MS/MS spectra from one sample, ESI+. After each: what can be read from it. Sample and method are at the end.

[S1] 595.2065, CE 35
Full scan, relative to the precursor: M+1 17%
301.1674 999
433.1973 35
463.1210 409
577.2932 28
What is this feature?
Candidate ion formulas, none certain: C34H31N2O8+ 0.15. RT = 2811 s

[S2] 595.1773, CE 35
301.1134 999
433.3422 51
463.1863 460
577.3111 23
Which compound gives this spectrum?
Candidate ion formulas, none certain: C27H35N2O9S2+ 0.16. The spectrum may be mixed. RT = 2810 s

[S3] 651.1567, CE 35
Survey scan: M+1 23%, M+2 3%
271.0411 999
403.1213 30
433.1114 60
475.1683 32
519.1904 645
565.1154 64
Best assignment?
The ion is C29H31O17+. This scan alone may not settle the call. RT = 3306 s

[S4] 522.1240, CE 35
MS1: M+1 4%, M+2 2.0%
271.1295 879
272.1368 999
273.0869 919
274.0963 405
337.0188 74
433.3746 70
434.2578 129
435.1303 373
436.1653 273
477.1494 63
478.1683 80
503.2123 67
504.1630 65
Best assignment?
Candidate ion formulas, none certain: C15H30N3O13P2+ 0.84. If C15H30N3O13P2+: fragment formulas: 435.1303 C13H29N2O10P2+, 337.0188 C6H15N2O10P2+, 273.0869 C14H13N2O4+, 272.1368 C8H23N3O5P+. RT = 2999 s

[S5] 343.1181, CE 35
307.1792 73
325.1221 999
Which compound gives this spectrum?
Tentative composition C19H19O6+. This scan alone may not settle the call. Much of the strong signal is not assigned to this ion. RT = 2622 s

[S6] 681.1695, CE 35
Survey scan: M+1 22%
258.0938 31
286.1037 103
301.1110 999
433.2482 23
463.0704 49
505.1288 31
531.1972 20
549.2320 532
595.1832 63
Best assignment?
Tentative composition C30H33O18+. This scan alone may not settle the call. RT = 2963 s

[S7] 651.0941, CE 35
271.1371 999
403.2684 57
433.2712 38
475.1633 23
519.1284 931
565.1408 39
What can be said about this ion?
Candidate ion formulas, none certain: C23H33NaO14PS2+ 0.09. The spectrum may be mixed. RT = 2851 s

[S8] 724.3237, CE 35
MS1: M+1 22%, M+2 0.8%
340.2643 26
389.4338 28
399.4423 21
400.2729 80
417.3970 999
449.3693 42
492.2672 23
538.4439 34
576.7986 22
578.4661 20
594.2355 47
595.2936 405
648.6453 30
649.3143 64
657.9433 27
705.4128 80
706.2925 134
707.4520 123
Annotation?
No annotation. RT = 3413 s

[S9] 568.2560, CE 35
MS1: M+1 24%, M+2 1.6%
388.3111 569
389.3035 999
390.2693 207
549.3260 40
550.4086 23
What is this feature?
Candidate ion formulas, none certain: C26H45NNaO7P2+ 0.18. RT = 3278 s

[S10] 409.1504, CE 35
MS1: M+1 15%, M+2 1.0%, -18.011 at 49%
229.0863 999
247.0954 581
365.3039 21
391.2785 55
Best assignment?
Candidate ion formulas, none certain: C21H21N4O5+ 0.49. Neutral losses: C6H12O6 to 229.0863. RT = 2610 s

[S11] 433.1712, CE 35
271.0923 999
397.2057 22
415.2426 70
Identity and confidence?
Candidate ion formulas, none certain: C20H25N4O7+ 0.28. The spectrum may be mixed. RT = 2676 s

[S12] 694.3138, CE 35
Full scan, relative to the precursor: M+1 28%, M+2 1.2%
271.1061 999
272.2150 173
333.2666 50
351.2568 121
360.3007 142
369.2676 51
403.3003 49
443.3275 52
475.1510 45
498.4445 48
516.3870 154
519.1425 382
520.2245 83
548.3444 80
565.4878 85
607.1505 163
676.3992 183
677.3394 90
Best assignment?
Candidate ion formulas, none certain: C38H49FN3O4S2+ 0.55. Top candidate: [M+H]+ of C38H48FN3O4S2. If C38H49FN3O4S2+: peaks explained: 548.3444 C37H43FN3+, 519.1425 C28H27N2O4S2+, 351.2568 C18H39O4S+, 272.2150 C14H30N3S+. RT = 3096 s

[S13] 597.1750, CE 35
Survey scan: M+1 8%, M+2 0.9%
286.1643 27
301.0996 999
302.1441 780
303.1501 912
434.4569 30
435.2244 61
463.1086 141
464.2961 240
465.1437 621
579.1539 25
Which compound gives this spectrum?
Candidate ion formulas, none certain: C26H33N2O12S+ 0.50. RT = 2778 s

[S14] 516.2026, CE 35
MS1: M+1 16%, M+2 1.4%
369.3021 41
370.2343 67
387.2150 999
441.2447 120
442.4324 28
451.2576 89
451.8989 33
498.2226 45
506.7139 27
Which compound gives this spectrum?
Candidate ion formulas, none certain: C25H35NNaO7S+ 0.27. RT = 2624 s

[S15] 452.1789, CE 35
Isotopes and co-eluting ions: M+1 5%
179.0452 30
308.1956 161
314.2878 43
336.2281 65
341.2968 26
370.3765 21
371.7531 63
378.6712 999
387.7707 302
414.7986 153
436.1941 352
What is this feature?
Likely multiply charged ion. Another ion of the same compound would help confirm this. (p = 0.90). RT = 3192 s

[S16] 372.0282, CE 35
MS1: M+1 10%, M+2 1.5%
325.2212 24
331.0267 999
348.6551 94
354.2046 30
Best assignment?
Candidate ion formulas, none certain: C16H10N3O6S+ 0.27. RT = 2626 s

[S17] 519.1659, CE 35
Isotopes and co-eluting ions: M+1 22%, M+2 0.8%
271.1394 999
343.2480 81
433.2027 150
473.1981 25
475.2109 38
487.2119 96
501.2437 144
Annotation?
Candidate ion formulas, none certain: C28H25F2N4O2S+ 0.17. RT = 3083 s

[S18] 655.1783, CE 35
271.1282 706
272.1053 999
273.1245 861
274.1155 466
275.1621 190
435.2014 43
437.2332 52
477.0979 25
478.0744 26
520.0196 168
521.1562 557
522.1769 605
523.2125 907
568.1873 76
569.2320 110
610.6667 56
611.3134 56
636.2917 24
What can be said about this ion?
No confident match or formula. The spectrum may be mixed. RT = 2880 s

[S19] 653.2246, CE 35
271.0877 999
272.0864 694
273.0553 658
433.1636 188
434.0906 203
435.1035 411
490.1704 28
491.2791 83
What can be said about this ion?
Candidate ion formulas, none certain: C38H34N2NaO7+ 0.08. The spectrum may be mixed. RT = 2802 s

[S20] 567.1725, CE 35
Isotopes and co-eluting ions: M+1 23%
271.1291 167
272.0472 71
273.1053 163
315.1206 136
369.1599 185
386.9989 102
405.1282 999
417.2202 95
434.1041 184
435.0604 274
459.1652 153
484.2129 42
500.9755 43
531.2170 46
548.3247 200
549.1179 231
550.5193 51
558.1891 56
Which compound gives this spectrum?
Candidate ion formulas, none certain: C30H28N2NaO8+ 0.14. RT = 2674 s

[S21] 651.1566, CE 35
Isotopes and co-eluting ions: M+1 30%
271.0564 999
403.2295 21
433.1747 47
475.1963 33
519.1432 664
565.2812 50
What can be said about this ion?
The ion is C29H31O17+. This scan alone may not settle the call. RT = 3202 s

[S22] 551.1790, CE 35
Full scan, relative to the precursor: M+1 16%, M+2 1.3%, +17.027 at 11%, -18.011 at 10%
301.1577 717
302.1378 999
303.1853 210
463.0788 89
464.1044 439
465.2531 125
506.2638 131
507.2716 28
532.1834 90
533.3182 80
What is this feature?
Candidate ion formulas, none certain: C33H28FN2O3S+ 0.43. RT = 3037 s

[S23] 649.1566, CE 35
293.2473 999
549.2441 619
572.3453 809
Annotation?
Tentative composition C29H35Cl2N6O3S2+. This scan alone may not settle the call. Much of the strong signal is not assigned to this ion. The spectrum may be mixed. RT = 2859 s

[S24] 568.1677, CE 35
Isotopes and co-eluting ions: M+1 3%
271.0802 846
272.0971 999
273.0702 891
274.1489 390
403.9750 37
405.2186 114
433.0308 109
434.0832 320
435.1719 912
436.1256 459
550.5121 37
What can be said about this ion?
Candidate ion formulas, none certain: C29H27N3NaO8+ 0.10. Neutral losses: C5H8O4 to 436.1256. RT = 2741 s

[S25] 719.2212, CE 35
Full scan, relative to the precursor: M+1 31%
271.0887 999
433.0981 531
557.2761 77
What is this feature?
Candidate ion formulas, none certain: C35H40KN2O12+ 0.10. RT = 3095 s

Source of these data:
Listed for the study as a whole: Petroselinum crispum, blank sample
Mass spectrometer: LTQ-FT (Thermo Fisher Scientific)
Run details: cultivar: Paramount; organism: Petroselinum crispum; treatment: cultivation shelf grown; tissue: root
Dataset: LC-MS analysis of parsley
Repository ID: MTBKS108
